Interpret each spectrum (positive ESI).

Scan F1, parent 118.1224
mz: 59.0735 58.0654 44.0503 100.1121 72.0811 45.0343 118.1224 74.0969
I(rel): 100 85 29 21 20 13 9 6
label: - [C3H8N+ loss of C3H8O] [C2H6N+ loss of C4H10O] [C6H14N+ loss of H2O] [C4H10N+ loss of C2H6O] [C2H5O+ loss of C4H11N] [C6H16NO+ (precursor)] [C4H12N+ loss of C2H4O]
What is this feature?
[M+H]+ of C6H15NO, probably N,N-Diethylethanolamine, CCN(CC)CCO. Estimated probability 0.80.
Structure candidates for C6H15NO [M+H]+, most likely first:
- N,N-Diethylethanolamine, CCN(CC)CCO 80%
- not listed 20%

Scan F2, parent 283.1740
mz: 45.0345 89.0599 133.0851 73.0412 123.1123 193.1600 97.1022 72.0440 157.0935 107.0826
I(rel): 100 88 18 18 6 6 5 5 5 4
label: [C2H5O+] [C4H9O2+] [C6H13O3+] - - - - - - -
What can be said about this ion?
Tentatively Hexaethylene glycol, OCCOCCOCCOCCOCCOCCO (C12H26O7, [M+H]+). This spectrum alone may not be enough to confirm it. Estimated probability 0.55.
Structure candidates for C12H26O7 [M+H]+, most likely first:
- Hexaethylene glycol, OCCOCCOCCOCCOCCOCCO 55%
- not listed 45%

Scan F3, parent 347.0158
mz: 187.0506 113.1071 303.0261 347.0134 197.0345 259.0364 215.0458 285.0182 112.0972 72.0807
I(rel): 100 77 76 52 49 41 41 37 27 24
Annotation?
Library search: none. Formula: undetermined. Mass differences fit CO2 to 303.0261. By mass alone: 113.1071 C6H13N2+, 72.0807 C4H10N+.

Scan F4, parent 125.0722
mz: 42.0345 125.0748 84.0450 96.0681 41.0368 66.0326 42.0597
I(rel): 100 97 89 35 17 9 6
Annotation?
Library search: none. Formula: undetermined. By mass alone: 84.0450 C4H6NO+, 42.0345 C2H4N+. Often a marker: 84.0450 (glutamate or glutamine fragment); isomers are possible.

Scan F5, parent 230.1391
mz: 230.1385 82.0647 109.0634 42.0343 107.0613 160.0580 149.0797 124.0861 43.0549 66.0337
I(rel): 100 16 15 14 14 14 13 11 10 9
label: [C12H16N5+ (precursor)] [C5H8N+] [C5H7N3+•] [C2H4N+] [C6H7N2+] - - [C6H10N3+] [C3H7+] [C4H4N+]
What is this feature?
Ion formula probably C12H16N5+. This spectrum alone may not be enough to confirm it. Estimated probability 0.79.

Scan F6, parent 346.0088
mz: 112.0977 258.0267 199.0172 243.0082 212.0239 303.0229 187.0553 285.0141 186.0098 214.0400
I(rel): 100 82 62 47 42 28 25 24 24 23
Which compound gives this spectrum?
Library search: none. Formula: undetermined.

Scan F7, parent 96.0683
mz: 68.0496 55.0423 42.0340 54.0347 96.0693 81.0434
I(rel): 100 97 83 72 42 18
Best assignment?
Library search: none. Formula: undetermined. By mass alone: 68.0496 C4H6N+, 54.0347 C3H4N+, 42.0340 C2H4N+.

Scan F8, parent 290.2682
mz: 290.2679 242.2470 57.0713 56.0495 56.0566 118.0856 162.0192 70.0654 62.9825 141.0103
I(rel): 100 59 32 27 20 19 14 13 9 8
label: [C16H36NO3+ (precursor)] [C15H32NO+ loss of CH4O2] - [C3H6N+] - [C5H12NO2+] - [C4H8N+] - -
Which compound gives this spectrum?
Ion formula probably C16H36NO3+. Estimated probability 0.73.
Structure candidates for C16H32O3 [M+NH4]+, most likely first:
- 16-hydroxypalmitic acid, O=C(O)CCCCCCCCCCCCCCCO 9%
- 7-hydroxyhexadecanoic acid, CCCCCCCCCC(O)CCCCCC(=O)O 3%
- 9-hydroxyhexadecanoic acid, CCCCCCCC(O)CCCCCCCC(=O)O 3%
- not listed 85%

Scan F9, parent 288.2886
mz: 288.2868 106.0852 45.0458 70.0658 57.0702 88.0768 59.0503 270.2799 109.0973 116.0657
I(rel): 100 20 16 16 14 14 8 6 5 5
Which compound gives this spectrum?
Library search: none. Formula: undetermined. By mass alone: 106.0852 C4H12NO2+, 70.0658 C4H8N+, 57.0702 C4H9+. Often a marker: 70.0658 (proline immonium); isomers are possible.

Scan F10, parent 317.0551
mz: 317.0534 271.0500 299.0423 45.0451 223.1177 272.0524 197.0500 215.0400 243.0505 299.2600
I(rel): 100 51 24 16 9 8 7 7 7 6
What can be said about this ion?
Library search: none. Ranked ion formulas (unconfirmed): C10H13N4O6S+, score 0.19. Mass differences fit CH2O2 to 271.0500.

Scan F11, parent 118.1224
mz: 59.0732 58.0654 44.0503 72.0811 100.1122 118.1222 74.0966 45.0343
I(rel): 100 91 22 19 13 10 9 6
label: - [C3H8N+ loss of C3H8O] [C2H6N+ loss of C4H10O] [C4H10N+ loss of C2H6O] [C6H14N+ loss of H2O] [C6H16NO+ (precursor)] [C4H12N+ loss of C2H4O] [C2H5O+ loss of C4H11N]
Which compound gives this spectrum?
[M+H]+ of C6H15NO, probably N,N-Diethylethanolamine, CCN(CC)CCO. Likely class: Organonitrogen compounds. Estimated probability 0.80.
Structure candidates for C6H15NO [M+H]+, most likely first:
- N,N-Diethylethanolamine, CCN(CC)CCO 80%
- not listed 20%

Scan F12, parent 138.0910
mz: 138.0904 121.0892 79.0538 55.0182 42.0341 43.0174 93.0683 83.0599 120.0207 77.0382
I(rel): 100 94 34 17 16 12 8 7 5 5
label: [C8H12NO+ (precursor)] [C8H11N+•] [C6H7+ loss of C2H5NO] [C3H3O+ loss of C5H9N] [C2H4N+ loss of C6H8O] [C2H3O+ loss of C6H9N] - - - [C6H5+ loss of C2H7NO]
What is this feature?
Composition C8H12NO+; not identified further. A better scan would help confirm this. Estimated probability 0.98.
Structure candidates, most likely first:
- 2,4,6-Trimethylpyridine 1-oxide, Cc1cc(C)[n+]([O-])c(C)c1 as [M+H]+ 8%
- 1-hydroxy-2,4,5-trimethylpyridin-1-ium, Cc1cc(C)[n+](O)cc1C as [M]+ 5%
- 1-hydroxy-3,4,5-trimethylpyridin-1-ium, Cc1c[n+](O)cc(C)c1C as [M]+ 4%
- not listed 83%

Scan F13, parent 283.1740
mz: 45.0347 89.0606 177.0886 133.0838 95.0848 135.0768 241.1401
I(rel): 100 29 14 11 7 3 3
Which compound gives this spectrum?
Ion formula probably C12H27O7+. This spectrum alone may not be enough to confirm it.

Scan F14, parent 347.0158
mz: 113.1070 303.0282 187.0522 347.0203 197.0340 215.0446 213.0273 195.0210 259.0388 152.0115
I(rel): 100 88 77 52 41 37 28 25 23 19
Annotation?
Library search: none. Ranked ion formulas (unconfirmed): C9H14N2NaO7P2+, score 0.12. By mass alone: 113.1070 C6H13N2+.

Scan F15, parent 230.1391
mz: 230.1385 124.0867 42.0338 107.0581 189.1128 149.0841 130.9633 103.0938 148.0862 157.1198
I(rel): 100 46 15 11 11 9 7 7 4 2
label: [C12H16N5+ (precursor)] [C6H10N3+] [C2H4N+] - [C10H13N4+ loss of C2H3N] - - - [C8H10N3+ loss of C4H6N2] -
Which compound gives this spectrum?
Ion formula probably C12H16N5+. A better scan would help confirm this. Estimated probability 0.77.

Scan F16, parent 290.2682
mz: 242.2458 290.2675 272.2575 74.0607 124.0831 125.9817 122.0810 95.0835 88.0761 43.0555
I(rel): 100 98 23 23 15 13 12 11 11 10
label: [C15H32NO+ loss of CH4O2] [C16H36NO3+ (precursor)] [C16H34NO2+ loss of H2O] [C3H8NO+] - - [C4H12NO3+] - [C4H10NO+] -
Which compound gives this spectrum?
Tentatively N,N-bis(2-hydroxyethyl)dodecan-1-amine oxide, CCCCCCCCCCCC[N+]([O-])(CCO)CCO or a related isomer (C16H35NO3, [M+H]+). Estimated probability 0.64.
Structure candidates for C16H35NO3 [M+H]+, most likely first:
- N,N-bis(2-hydroxyethyl)dodecan-1-amine oxide, CCCCCCCCCCCC[N+]([O-])(CCO)CCO 64%
- not listed 36%

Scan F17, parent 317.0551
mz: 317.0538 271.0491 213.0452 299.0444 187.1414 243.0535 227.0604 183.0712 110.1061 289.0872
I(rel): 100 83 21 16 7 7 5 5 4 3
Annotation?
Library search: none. Ranked ion formulas (unconfirmed): C10H13N4O6S+, score 0.20. Mass differences fit H2O to 299.0444, CH2O2 to 271.0491.

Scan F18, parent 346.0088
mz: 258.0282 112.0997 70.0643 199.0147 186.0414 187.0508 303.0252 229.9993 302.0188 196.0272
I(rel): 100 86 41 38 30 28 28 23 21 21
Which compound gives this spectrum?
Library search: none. Formula: undetermined. Mass differences fit CO2 to 302.0188. By mass alone: 70.0643 C4H8N+. Often a marker: 70.0643 (proline immonium); isomers are possible.

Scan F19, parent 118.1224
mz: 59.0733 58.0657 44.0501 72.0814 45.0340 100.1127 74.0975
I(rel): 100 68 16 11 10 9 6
label: - [C3H8N+ loss of C3H8O] [C2H6N+ loss of C4H10O] [C4H10N+ loss of C2H6O] [C2H5O+ loss of C4H11N] [C6H14N+ loss of H2O] -
What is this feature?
[M+H]+ of C6H15NO, probably N,N-Diethylethanolamine, CCN(CC)CCO. Estimated probability 0.80.
Structure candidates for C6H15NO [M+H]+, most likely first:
- N,N-Diethylethanolamine, CCN(CC)CCO 80%
- not listed 20%

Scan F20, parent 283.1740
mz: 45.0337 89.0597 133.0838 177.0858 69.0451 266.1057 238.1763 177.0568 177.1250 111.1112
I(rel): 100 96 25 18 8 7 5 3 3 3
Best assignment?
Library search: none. Ranked ion formulas (unconfirmed): C12H27O7+, score 0.23. By mass alone: 89.0597 C4H9O2+, 69.0451 C3H5N2+, 45.0337 C2H5O+. Often a marker: 89.0597 (polyethylene glycol unit); isomers are possible.

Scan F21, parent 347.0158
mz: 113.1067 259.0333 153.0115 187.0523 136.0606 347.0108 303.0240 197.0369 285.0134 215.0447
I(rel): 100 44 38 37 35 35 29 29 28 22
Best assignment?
Ion formula probably C12H7ClF3N4O3+. A better scan would help confirm this.

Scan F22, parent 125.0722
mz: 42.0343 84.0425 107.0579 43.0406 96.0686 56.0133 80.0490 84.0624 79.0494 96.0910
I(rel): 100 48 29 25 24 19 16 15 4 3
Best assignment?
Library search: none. Formula: undetermined. By mass alone: 80.0490 C5H6N+, 56.0133 C2H2NO+, 42.0343 C2H4N+.

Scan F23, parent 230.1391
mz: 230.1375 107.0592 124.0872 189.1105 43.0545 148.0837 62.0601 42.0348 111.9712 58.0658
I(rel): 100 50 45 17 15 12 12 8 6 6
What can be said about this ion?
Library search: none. Formula: undetermined. By mass alone: 62.0601 C2H8NO+, 58.0658 C3H8N+, 43.0545 C3H7+, 42.0348 C2H4N+.

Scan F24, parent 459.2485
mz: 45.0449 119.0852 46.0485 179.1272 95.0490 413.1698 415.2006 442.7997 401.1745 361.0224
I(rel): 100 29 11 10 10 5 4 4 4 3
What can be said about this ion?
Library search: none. Ranked ion formulas (unconfirmed): C25H35N2O6+, score 0.24. By mass alone: 119.0852 C9H11+.

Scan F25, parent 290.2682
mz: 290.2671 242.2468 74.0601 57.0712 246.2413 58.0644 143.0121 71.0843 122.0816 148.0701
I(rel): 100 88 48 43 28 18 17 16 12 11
label: [C16H36NO3+ (precursor)] [C15H32NO+ loss of CH4O2] [C3H8NO+] - [C14H32NO2+ loss of C2H4O] [C3H8N+] - [C5H11+] [C4H12NO3+] -
Which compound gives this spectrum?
Ion C16H36NO3+, likely [M+H]+ of C16H35NO3; structure open. Estimated probability 0.84.
Structure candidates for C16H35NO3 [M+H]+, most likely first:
- N,N-bis(2-hydroxyethyl)dodecan-1-amine oxide, CCCCCCCCCCCC[N+]([O-])(CCO)CCO 40%
- not listed 60%

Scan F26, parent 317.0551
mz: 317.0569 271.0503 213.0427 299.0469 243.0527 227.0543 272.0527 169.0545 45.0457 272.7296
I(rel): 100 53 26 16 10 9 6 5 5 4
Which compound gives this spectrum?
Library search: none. Formula: undetermined. Mass differences fit CH2O2 to 271.0503.

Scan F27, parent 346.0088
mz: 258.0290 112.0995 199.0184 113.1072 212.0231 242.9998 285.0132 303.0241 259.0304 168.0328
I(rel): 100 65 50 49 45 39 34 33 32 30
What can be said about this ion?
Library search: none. Formula: undetermined. By mass alone: 113.1072 C6H13N2+.

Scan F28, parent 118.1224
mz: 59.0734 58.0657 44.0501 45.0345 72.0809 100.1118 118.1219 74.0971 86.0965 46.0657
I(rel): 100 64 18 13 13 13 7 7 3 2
label: - [C3H8N+ loss of C3H8O] [C2H6N+ loss of C4H10O] [C2H5O+ loss of C4H11N] [C4H10N+ loss of C2H6O] [C6H14N+ loss of H2O] [C6H16NO+ (precursor)] [C4H12N+ loss of C2H4O] - -
Which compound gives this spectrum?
[M+H]+ of C6H15NO, probably N,N-Diethylethanolamine, CCN(CC)CCO. Estimated probability 0.80.
Structure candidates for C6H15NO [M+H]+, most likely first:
- N,N-Diethylethanolamine, CCN(CC)CCO 80%
- not listed 20%

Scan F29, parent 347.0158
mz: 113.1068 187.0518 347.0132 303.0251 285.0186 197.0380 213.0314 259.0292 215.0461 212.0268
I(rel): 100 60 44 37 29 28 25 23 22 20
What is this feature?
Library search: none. Formula: undetermined. Mass differences fit CO2 to 303.0251. By mass alone: 113.1068 C6H13N2+.

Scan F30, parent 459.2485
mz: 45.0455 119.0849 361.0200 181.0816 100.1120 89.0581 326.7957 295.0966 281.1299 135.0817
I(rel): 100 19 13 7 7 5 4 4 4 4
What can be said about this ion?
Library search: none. Formula: undetermined. By mass alone: 119.0849 C9H11+, 100.1120 C6H14N+.

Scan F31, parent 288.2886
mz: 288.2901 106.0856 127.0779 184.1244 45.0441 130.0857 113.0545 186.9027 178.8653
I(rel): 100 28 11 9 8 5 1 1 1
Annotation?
Composition C17H38NO2+; not identified further.

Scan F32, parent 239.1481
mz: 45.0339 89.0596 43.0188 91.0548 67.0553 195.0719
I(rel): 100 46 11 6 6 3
label: [C2H5O+] [C4H9O2+] [C2H3O+] [C7H7+] - -
Best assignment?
Tentatively pentaethylene glycol, OCCOCCOCCOCCOCCO (C10H22O6, [M+H]+). Estimated probability 0.51.
Structure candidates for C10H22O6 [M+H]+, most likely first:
- pentaethylene glycol, OCCOCCOCCOCCOCCO 51%
- not listed 49%

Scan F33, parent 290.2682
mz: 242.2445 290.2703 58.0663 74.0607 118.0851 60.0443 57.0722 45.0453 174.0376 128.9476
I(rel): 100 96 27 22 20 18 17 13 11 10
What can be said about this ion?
Composition C16H36NO3+; not identified further. A better scan would help confirm this.

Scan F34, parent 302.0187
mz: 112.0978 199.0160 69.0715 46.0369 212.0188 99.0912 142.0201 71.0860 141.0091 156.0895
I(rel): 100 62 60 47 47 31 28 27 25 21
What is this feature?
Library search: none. Formula: undetermined. By mass alone: 99.0912 C5H11N2+, 71.0860 C5H11+.

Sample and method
Species: Homo sapiens
Mass spectrometer: 6545 Q-TOF LC/MS
Data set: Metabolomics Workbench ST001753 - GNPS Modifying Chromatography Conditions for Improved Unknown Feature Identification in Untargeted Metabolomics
